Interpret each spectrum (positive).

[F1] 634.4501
634.452 999 C33H64NO10+ precursor
617.425 160 C33H61O10+ (loss of NH3)
291.232 52 C19H31O2+
133.086 38 C6H13O3+
491.283 26 C24H43O10+ (loss of C9H21N)
574.265 25
177.112 25 C8H17O4+
247.204 19 C17H27O+
573.401 15 C31H57O9+ (loss of C2H7NO)
335.259 15 C21H35O3+
Assignment: Tentatively Nonoxynol-9, CCCCCCCCCc1ccc(OCCOCCOCCOCCOCCOCCOCCOCCOCCO)cc1 (C33H60O10, [M+NH4]+). Likely class: Phenol ethers. tR 1.4 min.
Chance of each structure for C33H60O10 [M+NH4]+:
  Nonoxynol-9, CCCCCCCCCc1ccc(OCCOCCOCCOCCOCCOCCOCCOCCOCCO)cc1: 0.63
  CCCCCCC(C)(C)c1ccc(OCCOCCOCCOCCOCCOCCOCCOCCOCCO)cc1: 0.07
  CCC(C)CCC(CC)c1ccc(OCCOCCOCCOCCOCCOCCOCCOCCOCCO)cc1: 0.06
  CCC(C)CC(C)(CC)c1ccc(OCCOCCOCCOCCOCCOCCOCCOCCOCCO)cc1: 0.04
  other: 0.20

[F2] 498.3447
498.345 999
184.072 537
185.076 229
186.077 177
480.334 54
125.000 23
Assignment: Best ion formula, uncertain: C24H51NO7P+. The selected precursor is its M+2 isotope peak. tR 1.5 min.

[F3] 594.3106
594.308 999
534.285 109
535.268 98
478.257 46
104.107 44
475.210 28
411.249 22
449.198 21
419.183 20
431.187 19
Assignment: Low-mass fragments fit 104.107 C5H14NO+. Formula: undetermined. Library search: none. tR 1.5 min.

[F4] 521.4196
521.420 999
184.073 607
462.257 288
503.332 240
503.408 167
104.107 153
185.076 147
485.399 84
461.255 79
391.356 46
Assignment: Mass differences fit H2O to 503.408, 2 H2O to 485.399. Low-mass fragments fit 104.107 C5H14NO+. Formula: undetermined. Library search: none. tR 1.6 min.

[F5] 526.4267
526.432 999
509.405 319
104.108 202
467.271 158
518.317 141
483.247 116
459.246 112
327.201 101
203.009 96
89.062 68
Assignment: Best ion formula, uncertain: C27H60NO8+. This spectrum alone may not be enough to confirm it. tR 1.6 min.

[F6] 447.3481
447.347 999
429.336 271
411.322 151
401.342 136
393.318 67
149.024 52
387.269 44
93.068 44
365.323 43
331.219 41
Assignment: Best ion formula, uncertain: C28H47O4+. A better scan would help confirm this. tR 1.6 min.

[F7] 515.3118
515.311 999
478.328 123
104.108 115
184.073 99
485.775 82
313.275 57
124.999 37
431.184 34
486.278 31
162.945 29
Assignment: Low-mass fragments fit 104.108 C5H14NO+. Formula: undetermined. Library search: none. tR 1.6 min.

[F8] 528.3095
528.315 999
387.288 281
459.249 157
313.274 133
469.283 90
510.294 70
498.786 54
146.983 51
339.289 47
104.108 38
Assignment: Low-mass fragments fit 104.108 C5H14NO+. Formula: undetermined. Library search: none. tR 1.6 min.

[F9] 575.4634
575.466 999 C36H63O5+ precursor
557.454 245 C36H61O4+ (loss of H2O)
297.239 95
59.062 51
389.338 46 C26H45O2+ (loss of C10H18O3)
521.431 41
279.233 38 C18H31O2+
539.442 37 C36H59O3+ (loss of 2 H2O)
461.367 32
519.247 28
Assignment: Ion C36H63O5+, likely [M+H]+ of C36H62O5; structure open. A better scan would help confirm this. tR 2.0 min.

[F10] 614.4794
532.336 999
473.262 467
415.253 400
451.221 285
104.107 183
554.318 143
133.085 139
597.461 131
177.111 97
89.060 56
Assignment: Ion C31H68NO10+, likely [M+NH4]+ of C31H64O10; structure open. tR 2.0 min.

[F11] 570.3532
570.352 999 C28H54NNaO7P+ precursor
511.279 450 C25H45NaO7P+ (loss of C3H9N)
371.227 190
133.086 66
512.360 61
553.428 55
540.319 46
104.108 45
177.112 29
89.060 29
Assignment: Ion C28H54NNaO7P+, likely [M+Na]+ of C28H54NO7P; structure open. Likely class: Glycerophospholipids. tR 2.0 min.

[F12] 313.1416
149.023 999 C8H5O3+ (loss of C11H16O)
91.055 690
205.086 271 C12H13O3+ (loss of C7H8O)
313.144 211 C19H21O4+ precursor
239.069 79 C15H11O3+ (loss of C4H10O)
121.028 42 C7H5O2+ (loss of C12H16O2)
Assignment: [M+H]+ of C19H20O4; a weak lead is Benzyl butyl phthalate, CCCCOC(=O)c1ccccc1C(=O)OCc1ccccc1 or something close to it. Likely class: Benzene and substituted derivatives. tR 2.1 min.
Chance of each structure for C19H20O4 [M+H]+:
  Benzyl butyl phthalate, CCCCOC(=O)c1ccccc1C(=O)OCc1ccccc1: 0.58
  other: 0.42

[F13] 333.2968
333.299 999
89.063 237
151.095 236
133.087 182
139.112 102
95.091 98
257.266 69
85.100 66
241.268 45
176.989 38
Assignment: Best ion formula, uncertain: C19H41O4+. A better scan would help confirm this. tR 2.1 min.

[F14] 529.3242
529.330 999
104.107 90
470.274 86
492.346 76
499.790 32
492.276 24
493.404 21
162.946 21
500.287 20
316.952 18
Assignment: Low-mass fragments fit 104.107 C5H14NO+. Formula: undetermined. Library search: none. tR 2.1 min.

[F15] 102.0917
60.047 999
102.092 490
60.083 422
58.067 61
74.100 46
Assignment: Best ion formula, uncertain: C5H12NO+. tR 2.1 min.

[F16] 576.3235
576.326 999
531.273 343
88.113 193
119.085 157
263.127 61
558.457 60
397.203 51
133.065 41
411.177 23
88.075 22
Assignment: Low-mass fragments fit 119.085 C9H11+, 88.113 C5H14N+, 88.075 C4H10NO+. Formula: undetermined. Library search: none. tR 2.1 min.

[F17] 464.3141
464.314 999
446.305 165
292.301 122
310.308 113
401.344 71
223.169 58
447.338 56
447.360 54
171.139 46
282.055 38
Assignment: Composition C23H47NO6P+; not identified further. A better scan would help confirm this. tR 2.2 min.

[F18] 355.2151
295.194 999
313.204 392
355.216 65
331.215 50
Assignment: Mass differences fit C2H2O to 313.204, C2H4O2 to 295.194. Formula: undetermined. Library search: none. tR 2.2 min.

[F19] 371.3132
129.054 999 C6H9O3+
371.312 673 C22H43O4+ precursor
259.196 455
147.066 293 C6H11O4+
111.044 272 C6H7O2+
241.178 252 C14H25O3+ (loss of C8H18O)
295.186 214
354.311 196
313.163 191
355.214 165
Assignment: Ion C22H43O4+, likely [M+H]+ of C22H42O4; structure open. A better scan would help confirm this. tR 2.2 min.
Chance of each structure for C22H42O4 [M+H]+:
  Di(2-ethylhexyl) adipate, CCCCC(CC)COC(=O)CCCCC(=O)OCC(CC)CCCC: 0.26
  Dioctyl adipate, CCCCCCCCOC(=O)CCCCC(=O)OCCCCCCCC: 0.05
  other: 0.69

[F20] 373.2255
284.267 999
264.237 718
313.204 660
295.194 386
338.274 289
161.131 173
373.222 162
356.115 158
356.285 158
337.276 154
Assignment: Mass differences fit C2H4O2 to 313.204. Formula: undetermined. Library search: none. tR 2.3 min.

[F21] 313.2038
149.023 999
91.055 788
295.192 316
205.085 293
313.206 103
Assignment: Mass differences fit H2O to 295.192. Low-mass fragments fit 91.055 C7H7+. Formula: undetermined. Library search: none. tR 2.3 min.

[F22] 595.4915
595.492 999 C36H67O6+ precursor
577.480 936 C36H65O5+ (loss of H2O)
559.470 679 C36H63O4+ (loss of 2 H2O)
535.186 368
391.354 206 C26H47O2+
560.476 177
435.344 145 C27H47O4+ (loss of C9H20O2)
279.235 140
541.463 124 C36H61O3+ (loss of 3 H2O)
578.477 116
Assignment: Ion C36H67O6+, likely [M+H]+ of C36H66O6; structure open. tR 2.3 min.

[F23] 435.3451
435.346 999 C27H47O4+ precursor
399.323 102 C27H43O2+ (loss of 2 H2O)
417.337 100 C27H45O3+ (loss of H2O)
293.252 25
137.133 24 C10H17+
333.241 20 C21H33O3+ (loss of C6H14O)
319.259 20
121.098 18
223.170 17 C14H23O2+
381.312 14 C27H41O+ (loss of 3 H2O)
Assignment: Best ion formula, uncertain: C27H47O4+. tR 2.3 min.
Chance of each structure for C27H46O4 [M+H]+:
  CCCC1(O)CC2CC(O)CCC2(C)C2CCC3(C)C(C(C)CCC(=O)O)CCC3C21: 0.10
  other: 0.90

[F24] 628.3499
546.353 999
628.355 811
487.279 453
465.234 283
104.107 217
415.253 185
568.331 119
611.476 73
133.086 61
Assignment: Mass differences fit C2H4O2 to 568.331. Low-mass fragments fit 104.107 C5H14NO+. Formula: undetermined. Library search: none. tR 2.4 min.

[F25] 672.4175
672.421 999 C33H64NNaO9P+ precursor
613.347 327 C30H55NaO9P+ (loss of C3H9N)
489.355 271
655.497 20
467.366 19 C28H52O3P+
655.331 15
465.235 14
Assignment: Best ion formula, uncertain: C33H64NNaO9P+. tR 2.4 min.

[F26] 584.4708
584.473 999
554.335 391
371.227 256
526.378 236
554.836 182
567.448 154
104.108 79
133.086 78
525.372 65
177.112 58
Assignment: Best ion formula, uncertain: C30H66NO9+. tR 2.4 min.

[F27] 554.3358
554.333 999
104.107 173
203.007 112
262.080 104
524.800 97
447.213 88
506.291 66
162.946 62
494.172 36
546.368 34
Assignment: Low-mass fragments fit 104.107 C5H14NO+. Formula: undetermined. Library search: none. tR 2.4 min.

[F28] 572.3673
572.368 999 C28H56NNaO7P+ precursor
513.296 363 C25H47NaO7P+ (loss of C3H9N)
104.108 42 C5H14NO+
367.320 34
146.983 20 C4H4O4P+
554.425 19
Assignment: Ion C28H56NNaO7P+, likely [M+Na]+ of C28H56NO7P; structure open. Likely class: Glycerophospholipids. tR 2.6 min.

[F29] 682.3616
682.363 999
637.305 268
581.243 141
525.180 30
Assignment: Mass differences fit C2H7N to 637.305. Candidate ion formulas, none certain: C31H56NO15+ 0.31. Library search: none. tR 2.6 min.

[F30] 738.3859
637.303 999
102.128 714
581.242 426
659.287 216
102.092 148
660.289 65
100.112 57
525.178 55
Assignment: Low-mass fragments fit 102.128 C6H16N+, 102.092 C5H12NO+, 100.112 C6H14N+. Formula: undetermined. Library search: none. tR 2.7 min.

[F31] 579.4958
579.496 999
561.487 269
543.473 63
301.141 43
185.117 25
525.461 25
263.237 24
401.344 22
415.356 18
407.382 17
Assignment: Mass differences fit H2O to 561.487, 2 H2O to 543.473. Candidate ion formulas, none certain: C34H68NaO5+ 0.11. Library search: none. tR 2.7 min.

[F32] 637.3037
581.242 999 C29H43O8P2+ (loss of C4H8)
637.305 779 C33H51O8P2+ precursor
525.180 383 C25H35O8P2+ (loss of C8H16)
393.087 168 C15H23O8P2+
337.024 141
469.118 124 C21H27O8P2+ (loss of C12H24)
Assignment: Best ion formula, uncertain: C33H51O8P2+. Another ion of the same compound would help confirm this. tR 2.7 min.

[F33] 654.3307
637.305 999 C33H51O8P2+ (loss of NH3)
581.242 450 C29H43O8P2+ (loss of C4H11N)
525.180 162 C25H35O8P2+ (loss of C8H19N)
654.331 151 C33H54NO8P2+ precursor
393.087 54 C15H23O8P2+
337.024 41
Assignment: Tentatively CC(C)(C)c1ccc(OP2(=O)OCC3(CO2)COP(=O)(Oc2ccc(C(C)(C)C)cc2C(C)(C)C)OC3)c(C(C)(C)C)c1 (C33H50O8P2, [M+NH4]+). tR 2.7 min.
Chance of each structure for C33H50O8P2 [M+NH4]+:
  CC(C)(C)c1ccc(OP2(=O)OCC3(CO2)COP(=O)(Oc2ccc(C(C)(C)C)cc2C(C)(C)C)OC3)c(C(C)(C)C)c1: 0.63
  other: 0.37

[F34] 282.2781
282.279 999 C18H36NO+ precursor
265.253 119 C18H33O+ (loss of NH3)
247.241 110 C18H31+ (loss of H2O + NH3)
180.978 76
151.028 66
69.072 50
152.032 45
150.026 41
83.086 39 C6H11+ (loss of C12H25NO)
135.116 36 C10H15+ (loss of C8H21NO)
Assignment: Best ion formula, uncertain: C18H36NO+. tR 2.8 min.

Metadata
Species: Homo sapiens
Preparation in this study: Serum lipid extraction.
Material: serum
Clinical group: benign multiple sclerosis
Method: LC-QTOF positive mode
Study: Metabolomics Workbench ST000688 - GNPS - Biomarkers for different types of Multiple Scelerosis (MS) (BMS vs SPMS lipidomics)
